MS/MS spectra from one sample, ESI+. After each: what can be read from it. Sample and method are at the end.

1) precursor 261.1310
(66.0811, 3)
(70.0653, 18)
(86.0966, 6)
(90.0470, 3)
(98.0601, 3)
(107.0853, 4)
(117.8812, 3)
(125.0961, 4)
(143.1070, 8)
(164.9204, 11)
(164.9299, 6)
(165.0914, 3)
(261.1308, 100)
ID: Fragments with one fitting formula: 125.0961 C8H13O+, 107.0853 C8H11+, 98.0601 C5H8NO+, 86.0966 C5H12N+, 70.0653 C4H8N+. Elutes at 59 s.

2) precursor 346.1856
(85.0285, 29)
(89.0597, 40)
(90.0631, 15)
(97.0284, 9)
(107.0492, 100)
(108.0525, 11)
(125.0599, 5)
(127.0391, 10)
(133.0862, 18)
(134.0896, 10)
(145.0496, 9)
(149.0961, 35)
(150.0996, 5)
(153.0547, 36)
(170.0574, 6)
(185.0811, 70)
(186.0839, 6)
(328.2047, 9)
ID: [M+NH4]+ of C16H24O7; probably CC(O)CCc1ccc(OC2OC(CO)C(O)C(O)C2O)cc1 or a near isomer. Elutes at 132 s.
Peak formulas, by exact mass: 85.0285 = C4H5O2+; 89.0597 = C4H9O2+; 97.0284 = C5H5O2+; 107.0492 = C7H7O+; 125.0599 = C7H9O2+; 127.0391 = C6H7O3+; 133.0862 = C6H13O3+; 145.0496 = C6H9O4+; 149.0961 = C10H13O+; 153.0547 = C8H9O3+; 185.0811 = C9H13O4+
Possible structures for C16H24O7 [M+NH4]+ (probability): Rhododendrin, CC(CCc1ccc(O)cc1)OC1OC(CO)C(O)C(O)C1O (0.30); CC(O)CCc1ccc(OC2OC(CO)C(O)C(O)C2O)cc1 (0.14); other (0.56)

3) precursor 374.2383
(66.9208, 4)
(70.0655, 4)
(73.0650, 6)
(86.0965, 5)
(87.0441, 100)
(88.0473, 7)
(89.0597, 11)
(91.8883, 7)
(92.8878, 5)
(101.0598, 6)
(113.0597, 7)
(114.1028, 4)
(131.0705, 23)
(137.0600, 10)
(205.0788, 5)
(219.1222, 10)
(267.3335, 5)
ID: Best ion formula, uncertain: C15H36NO9+. Elutes at 140 s.
Peak formulas, by exact mass: 73.0650 = C4H9O+; 87.0441 = C4H7O2+; 89.0597 = C4H9O2+; 101.0598 = C5H9O2+; 113.0597 = C6H9O2+; 131.0705 = C6H11O3+; 137.0600 = C8H9O2+
Possible structures for C15H32O9 [M+NH4]+ (probability): COC(O)COCCOCCOCCOCCOCCOCCO (0.41); other (0.59)

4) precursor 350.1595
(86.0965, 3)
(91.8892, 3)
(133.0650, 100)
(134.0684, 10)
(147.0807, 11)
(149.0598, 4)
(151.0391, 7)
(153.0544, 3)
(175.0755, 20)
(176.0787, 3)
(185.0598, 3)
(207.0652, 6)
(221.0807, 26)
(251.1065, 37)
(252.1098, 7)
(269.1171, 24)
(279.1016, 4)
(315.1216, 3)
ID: Best ion formula, uncertain: C18H24NO6+. Elutes at 168 s.
Peak formulas, by exact mass: 133.0650 = C9H9O+; 147.0807 = C10H11O+; 149.0598 = C9H9O2+; 151.0391 = C8H7O3+; 175.0755 = C11H11O2+; 207.0652 = C11H11O4+; 221.0807 = C12H13O4+; 251.1065 = C17H15O2+; 269.1171 = C17H17O3+; 279.1016 = C18H15O3+

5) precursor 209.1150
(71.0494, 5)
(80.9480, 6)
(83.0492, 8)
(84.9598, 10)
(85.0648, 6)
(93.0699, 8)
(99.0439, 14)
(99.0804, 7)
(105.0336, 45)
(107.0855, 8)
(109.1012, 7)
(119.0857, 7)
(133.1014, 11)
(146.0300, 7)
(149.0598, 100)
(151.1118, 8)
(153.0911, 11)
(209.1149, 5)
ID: Best ion formula, uncertain: C10H18NaO3+. Another ion of the same compound would help confirm this. Some main peaks are unassigned, so the spectrum may be mixed. Elutes at 205 s.

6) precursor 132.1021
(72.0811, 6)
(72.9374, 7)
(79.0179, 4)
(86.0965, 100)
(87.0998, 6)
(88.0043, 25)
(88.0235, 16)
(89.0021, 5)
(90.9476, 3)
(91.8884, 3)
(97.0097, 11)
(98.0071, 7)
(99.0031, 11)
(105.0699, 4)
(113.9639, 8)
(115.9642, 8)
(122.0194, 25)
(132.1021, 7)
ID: Tentatively Leucine, CC(C)CC(N)C(=O)O or a related isomer (C6H13NO2, [M+H]+). Likely class: Carboxylic acids and derivatives. Elutes at 213 s.
Peak formulas, by exact mass: 72.0811 = C4H10N+; 86.0965 = C5H12N+; 132.1021 = C6H14NO2+ precursor
Possible structures for C6H13NO2 [M+H]+ (probability): Leucine, CC(C)CC(N)C(=O)O (0.66); Isoleucine, CCC(C)C(N)C(=O)O (0.08); other (0.26)

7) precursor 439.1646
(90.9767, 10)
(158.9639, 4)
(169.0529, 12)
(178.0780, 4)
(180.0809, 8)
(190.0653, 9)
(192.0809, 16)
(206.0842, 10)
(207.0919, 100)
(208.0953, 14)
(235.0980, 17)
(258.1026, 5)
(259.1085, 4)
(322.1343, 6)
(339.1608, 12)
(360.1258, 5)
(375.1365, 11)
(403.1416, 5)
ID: Tentatively CC(O)CCc1nc(Cl)c(CO)n1Cc1ccc(-c2ccccc2-c2nn[nH]n2)cc1 or a related isomer (C22H23ClN6O2, [M+H]+). Elutes at 219 s.
Peak formulas, by exact mass: 169.0529 = C8H10ClN2+; 180.0809 = C13H10N+; 190.0653 = C14H8N+; 192.0809 = C14H10N+; 206.0842 = C14H10N2+•; 207.0919 = C14H11N2+; 235.0980 = C14H11N4+; 258.1026 = C17H12N3+; 339.1608 = C22H19N4+
Possible structures for C22H23ClN6O2 [M+H]+ (probability): CC(O)CCc1nc(Cl)c(CO)n1Cc1ccc(-c2ccccc2-c2nn[nH]n2)cc1 (0.41); CCCC(O)c1nc(Cl)c(CO)n1Cc1ccc(-c2ccccc2-c2nn[nH]n2)cc1 (0.06); other (0.53)

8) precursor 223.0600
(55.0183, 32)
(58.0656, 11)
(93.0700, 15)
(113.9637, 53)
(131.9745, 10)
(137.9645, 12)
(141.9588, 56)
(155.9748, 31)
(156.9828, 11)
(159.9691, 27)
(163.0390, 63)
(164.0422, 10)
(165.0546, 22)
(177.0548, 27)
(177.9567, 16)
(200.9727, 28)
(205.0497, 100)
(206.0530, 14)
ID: Likely formula C11H10O5 ([M+H]+, ion C11H11O5+). Elutes at 225 s.

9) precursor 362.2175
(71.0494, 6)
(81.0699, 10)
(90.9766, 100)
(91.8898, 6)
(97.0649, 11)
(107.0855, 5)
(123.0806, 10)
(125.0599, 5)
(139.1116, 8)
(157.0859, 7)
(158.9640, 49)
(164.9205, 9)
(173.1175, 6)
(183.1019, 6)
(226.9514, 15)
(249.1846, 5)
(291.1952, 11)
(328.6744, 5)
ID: Ion formula C17H32NO7+; adduct and structure open. A better scan would help confirm this. Some main peaks are unassigned, so the spectrum may be mixed. Elutes at 226 s.

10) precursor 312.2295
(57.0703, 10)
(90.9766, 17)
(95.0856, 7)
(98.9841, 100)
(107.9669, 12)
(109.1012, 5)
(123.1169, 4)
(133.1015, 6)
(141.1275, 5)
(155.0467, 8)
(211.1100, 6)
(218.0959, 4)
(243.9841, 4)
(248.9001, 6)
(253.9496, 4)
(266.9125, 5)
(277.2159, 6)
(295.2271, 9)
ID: Likely formula C14H31O4P ([M+NH4]+, ion C14H35NO4P+). Likely class: Organic phosphoric acids and derivatives. Elutes at 317 s.
Peak formulas, by exact mass: 57.0703 = C4H9+; 95.0856 = C7H11+; 98.9841 = H4O4P+; 109.1012 = C8H13+; 123.1169 = C9H15+; 133.1015 = C10H13+; 141.1275 = C9H17O+; 155.0467 = C4H12O4P+; 211.1100 = C8H20O4P+
Possible structures for C14H31O4P [M+NH4]+ (probability): dibutyl hexyl phosphate, CCCCCCOP(=O)(OCCCC)OCCCC (0.27); other (0.73)

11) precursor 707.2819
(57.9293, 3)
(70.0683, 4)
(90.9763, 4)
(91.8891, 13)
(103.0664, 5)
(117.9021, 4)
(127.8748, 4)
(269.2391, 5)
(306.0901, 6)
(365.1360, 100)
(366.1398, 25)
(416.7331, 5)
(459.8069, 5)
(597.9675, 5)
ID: Tentatively Di(propylene glycol) dibenzoate, CC(COCC(C)OC(=O)c1ccccc1)OC(=O)c1ccccc1 (C20H22O5, [2M+Na]+). Likely class: Benzene and substituted derivatives. Another ion of the same compound would help confirm this. Elutes at 338 s.
Peak formulas, by exact mass: 365.1360 = C20H22NaO5+

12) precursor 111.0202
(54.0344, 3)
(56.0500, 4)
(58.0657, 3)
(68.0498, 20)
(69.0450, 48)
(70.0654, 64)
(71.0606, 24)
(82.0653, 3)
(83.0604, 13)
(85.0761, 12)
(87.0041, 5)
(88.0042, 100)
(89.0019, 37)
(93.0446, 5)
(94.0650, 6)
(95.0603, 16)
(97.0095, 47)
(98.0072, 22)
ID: No confident match or formula. Elutes at 495 s.

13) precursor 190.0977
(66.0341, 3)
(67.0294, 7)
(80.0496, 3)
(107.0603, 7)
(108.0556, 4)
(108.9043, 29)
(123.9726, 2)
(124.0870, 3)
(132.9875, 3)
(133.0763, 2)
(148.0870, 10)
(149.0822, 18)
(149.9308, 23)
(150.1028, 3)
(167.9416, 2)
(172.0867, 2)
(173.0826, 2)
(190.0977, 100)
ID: Reads as inorganic or metal-containing ion. A better scan would help confirm this. Elutes at 495 s.

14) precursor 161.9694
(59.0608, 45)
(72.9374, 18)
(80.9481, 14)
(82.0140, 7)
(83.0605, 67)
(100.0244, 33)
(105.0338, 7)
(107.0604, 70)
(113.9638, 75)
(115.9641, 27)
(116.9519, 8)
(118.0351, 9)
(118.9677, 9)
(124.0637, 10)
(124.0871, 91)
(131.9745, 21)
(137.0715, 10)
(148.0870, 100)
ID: Neutral losses: CH2O2 to 115.9641. Elutes at 502 s.

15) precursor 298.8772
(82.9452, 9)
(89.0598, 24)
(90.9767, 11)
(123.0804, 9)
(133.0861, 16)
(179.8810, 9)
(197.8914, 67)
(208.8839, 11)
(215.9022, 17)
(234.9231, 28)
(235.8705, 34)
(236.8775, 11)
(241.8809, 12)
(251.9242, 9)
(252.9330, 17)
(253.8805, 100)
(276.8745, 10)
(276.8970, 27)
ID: Reads as inorganic or metal-containing ion. Elutes at 510 s.

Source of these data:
Source: Homo sapiens
Mass spectrometer: Q Exactive
This injection: method: positive mode, Q Exactive; material: stool; clinical group: schizophrenia
Title: Schizophrenia and aging study
Tags: Metabolomics, Stool, LC/MS
MassIVE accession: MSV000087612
